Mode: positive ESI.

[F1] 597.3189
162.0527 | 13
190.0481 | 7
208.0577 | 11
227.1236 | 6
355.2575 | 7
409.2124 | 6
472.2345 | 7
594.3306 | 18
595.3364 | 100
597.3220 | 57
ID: Tentative composition C29H50NaO11+. A better scan would help confirm this. Much of the strong signal is not assigned to this ion. Retention time: 5.7 min.

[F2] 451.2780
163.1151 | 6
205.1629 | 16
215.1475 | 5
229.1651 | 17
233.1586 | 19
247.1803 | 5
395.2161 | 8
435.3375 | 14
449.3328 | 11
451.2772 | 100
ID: Mass differences fit C4H8 to 395.2161. No confident formula. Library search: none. Retention time: 7.8 min.

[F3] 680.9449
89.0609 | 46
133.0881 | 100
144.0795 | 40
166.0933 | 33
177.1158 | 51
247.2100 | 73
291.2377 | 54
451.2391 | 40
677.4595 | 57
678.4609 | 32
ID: By mass alone: 89.0609 C4H9O2+. Often a marker: 89.0609 (polyethylene glycol unit); isomers are possible. No confident formula. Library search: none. Retention time: 6.9 min.

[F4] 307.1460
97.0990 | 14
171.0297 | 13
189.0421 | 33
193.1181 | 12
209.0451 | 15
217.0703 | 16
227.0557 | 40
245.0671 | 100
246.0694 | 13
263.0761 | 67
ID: Reads as calcium adduct ion (CaC12H29NO3S+). Estimated probability 0.56. Retention time: 5.7 min.

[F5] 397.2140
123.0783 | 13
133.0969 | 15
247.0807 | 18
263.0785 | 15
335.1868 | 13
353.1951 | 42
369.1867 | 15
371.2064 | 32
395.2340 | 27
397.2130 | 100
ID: No confident formula. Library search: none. Retention time: 5.9 min.

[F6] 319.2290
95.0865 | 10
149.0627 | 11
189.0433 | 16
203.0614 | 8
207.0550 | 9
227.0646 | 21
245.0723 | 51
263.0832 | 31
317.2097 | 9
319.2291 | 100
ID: Tentative composition C20H31O3+. A better scan would help confirm this. Much of the strong signal is not assigned to this ion. Retention time: 7.0 min.

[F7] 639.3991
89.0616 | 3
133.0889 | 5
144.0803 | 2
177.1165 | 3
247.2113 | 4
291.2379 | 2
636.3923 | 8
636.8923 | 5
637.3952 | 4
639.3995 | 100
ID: By mass alone: 89.0616 C4H9O2+. Often a marker: 89.0616 (polyethylene glycol unit); isomers are possible. No confident formula. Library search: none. Retention time: 6.9 min.

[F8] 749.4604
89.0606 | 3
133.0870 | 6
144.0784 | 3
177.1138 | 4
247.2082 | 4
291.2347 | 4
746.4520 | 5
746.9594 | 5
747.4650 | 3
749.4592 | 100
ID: By mass alone: 89.0606 C4H9O2+. Often a marker: 89.0606 (polyethylene glycol unit); isomers are possible. No confident formula. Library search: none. Retention time: 6.9 min.

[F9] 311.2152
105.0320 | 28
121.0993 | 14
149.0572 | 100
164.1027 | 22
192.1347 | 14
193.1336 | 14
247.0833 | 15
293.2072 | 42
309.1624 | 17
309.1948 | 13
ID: Mass differences fit H2O to 293.2072. No confident formula. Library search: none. Retention time: 6.3 min.

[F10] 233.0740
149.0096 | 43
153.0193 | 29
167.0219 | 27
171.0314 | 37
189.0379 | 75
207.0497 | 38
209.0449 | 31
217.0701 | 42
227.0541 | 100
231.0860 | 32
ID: Reads as calcium adduct ion (CaC8H19NO2S+). A better scan would help confirm this. Estimated probability 0.57. Retention time: 6.1 min.

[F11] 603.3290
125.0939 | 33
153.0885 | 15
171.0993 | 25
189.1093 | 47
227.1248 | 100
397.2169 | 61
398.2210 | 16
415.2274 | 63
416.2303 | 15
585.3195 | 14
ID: Mass differences fit H2O to 585.3195. No confident formula. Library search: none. Retention time: 5.8 min.

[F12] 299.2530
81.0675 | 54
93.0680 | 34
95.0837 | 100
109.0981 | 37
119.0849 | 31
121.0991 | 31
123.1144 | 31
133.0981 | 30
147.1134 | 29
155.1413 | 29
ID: No confident formula. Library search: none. Retention time: 6.1 min.

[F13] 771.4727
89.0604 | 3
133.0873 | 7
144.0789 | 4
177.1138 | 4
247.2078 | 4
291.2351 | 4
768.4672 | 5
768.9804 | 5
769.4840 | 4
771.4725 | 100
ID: By mass alone: 89.0604 C4H9O2+. Often a marker: 89.0604 (polyethylene glycol unit); isomers are possible. No confident formula. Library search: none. Retention time: 6.9 min.

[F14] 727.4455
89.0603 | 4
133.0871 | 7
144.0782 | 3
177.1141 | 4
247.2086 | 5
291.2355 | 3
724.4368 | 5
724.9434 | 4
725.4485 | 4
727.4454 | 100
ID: By mass alone: 89.0603 C4H9O2+. Often a marker: 89.0603 (polyethylene glycol unit); isomers are possible. No confident formula. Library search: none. Retention time: 6.9 min.

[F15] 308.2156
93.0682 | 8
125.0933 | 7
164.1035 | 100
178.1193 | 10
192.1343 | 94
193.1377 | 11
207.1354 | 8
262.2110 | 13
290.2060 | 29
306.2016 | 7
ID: Mass differences fit H2O to 290.2060, CH2O2 to 262.2110. No confident formula. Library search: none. Retention time: 6.3 min.

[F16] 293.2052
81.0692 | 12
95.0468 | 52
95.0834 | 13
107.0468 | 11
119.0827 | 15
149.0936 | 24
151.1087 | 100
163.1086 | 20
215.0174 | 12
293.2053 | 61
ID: Candidate ion formulas, none certain: C13H29N2O5+ (83% of fragment height). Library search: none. Retention time: 6.2 min.

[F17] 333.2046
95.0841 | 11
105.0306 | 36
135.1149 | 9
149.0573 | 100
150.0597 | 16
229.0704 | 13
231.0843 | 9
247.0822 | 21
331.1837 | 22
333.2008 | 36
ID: Tentative composition C20H29O4+. A better scan would help confirm this. Much of the strong signal is not assigned to this ion. Retention time: 5.9 min.

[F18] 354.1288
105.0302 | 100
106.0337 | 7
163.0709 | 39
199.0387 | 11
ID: Candidate ion formulas, none certain: C16H21FN3O3S+ (88% of fragment height). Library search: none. Retention time: 6.8 min.

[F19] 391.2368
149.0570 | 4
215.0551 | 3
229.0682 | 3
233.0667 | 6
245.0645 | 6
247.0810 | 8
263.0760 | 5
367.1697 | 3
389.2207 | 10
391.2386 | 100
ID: No confident formula. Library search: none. Retention time: 6.2 min.

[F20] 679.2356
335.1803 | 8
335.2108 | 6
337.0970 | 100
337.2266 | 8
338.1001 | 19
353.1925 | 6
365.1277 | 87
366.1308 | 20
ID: Candidate ion formulas, none certain: C36H39O13+ (84% of fragment height). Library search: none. Retention time: 6.5 min.

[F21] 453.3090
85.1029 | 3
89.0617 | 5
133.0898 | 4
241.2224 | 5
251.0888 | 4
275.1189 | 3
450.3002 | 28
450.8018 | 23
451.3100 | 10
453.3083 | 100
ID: By mass alone: 89.0617 C4H9O2+, 85.1029 C6H13+. Often a marker: 89.0617 (polyethylene glycol unit); isomers are possible. No confident formula. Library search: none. Retention time: 7.1 min.

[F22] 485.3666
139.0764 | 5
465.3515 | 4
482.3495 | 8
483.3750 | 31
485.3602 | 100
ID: Tentative composition C29H50NaO4+. This ion alone may not settle the call. Retention time: 8.3 min.

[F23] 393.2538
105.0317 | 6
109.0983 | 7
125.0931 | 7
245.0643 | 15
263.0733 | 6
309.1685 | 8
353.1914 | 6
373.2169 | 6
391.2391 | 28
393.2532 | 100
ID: No confident formula. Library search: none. Retention time: 6.1 min.

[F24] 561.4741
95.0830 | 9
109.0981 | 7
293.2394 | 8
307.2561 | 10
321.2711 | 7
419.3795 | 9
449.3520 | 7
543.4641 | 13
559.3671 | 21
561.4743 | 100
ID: Mass differences fit H2O to 543.4641. No confident formula. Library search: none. Retention time: 6.8 min.

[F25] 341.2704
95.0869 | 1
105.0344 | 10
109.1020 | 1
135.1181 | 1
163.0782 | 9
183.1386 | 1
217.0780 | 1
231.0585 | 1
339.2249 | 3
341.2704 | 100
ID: By mass alone: 135.1181 C10H15+, 109.1020 C8H13+, 95.0869 C7H11+. No confident formula. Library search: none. Retention time: 7.0 min.

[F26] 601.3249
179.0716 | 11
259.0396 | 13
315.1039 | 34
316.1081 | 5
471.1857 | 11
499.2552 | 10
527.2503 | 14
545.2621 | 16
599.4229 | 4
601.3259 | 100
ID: Mass differences fit C4H8 to 545.2621. Candidate ion formulas, none certain: C30H49O12+ (89% of fragment height). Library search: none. Retention time: 8.2 min.

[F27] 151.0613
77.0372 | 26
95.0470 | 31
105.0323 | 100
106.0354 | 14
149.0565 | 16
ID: Ion C6H7N4O+, likely [M+H]+ of C6H6N4O; structure open. A better scan would help confirm this. Estimated probability 0.84. Retention time: 6.0 min.

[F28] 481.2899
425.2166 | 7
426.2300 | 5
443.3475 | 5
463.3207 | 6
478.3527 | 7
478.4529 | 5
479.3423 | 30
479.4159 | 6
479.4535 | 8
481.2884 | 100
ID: Tentative composition C32H37N2O2+. A better scan would help confirm this. Retention time: 8.2 min.

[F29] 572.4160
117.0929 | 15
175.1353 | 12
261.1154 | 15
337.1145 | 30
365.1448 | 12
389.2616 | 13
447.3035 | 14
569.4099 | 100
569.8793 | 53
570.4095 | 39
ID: By mass alone: 117.0929 C6H13O2+. No confident formula. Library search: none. Retention time: 8.1 min.

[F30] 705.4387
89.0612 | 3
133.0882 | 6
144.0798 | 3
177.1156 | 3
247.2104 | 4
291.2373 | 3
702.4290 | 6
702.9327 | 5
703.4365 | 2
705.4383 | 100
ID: By mass alone: 89.0612 C4H9O2+. Often a marker: 89.0612 (polyethylene glycol unit); isomers are possible. No confident formula. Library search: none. Retention time: 6.9 min.

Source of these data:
Sample origin: Homo sapiens
Acquired on: impact
Method: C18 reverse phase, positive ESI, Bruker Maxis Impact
Extract: methanol-water (1:1)
Material: feces
Clinical group: healthy
Project: SEED Grants - - Fecal
Tags: GNPS, SEED Grants, Metabolomics, Fecal
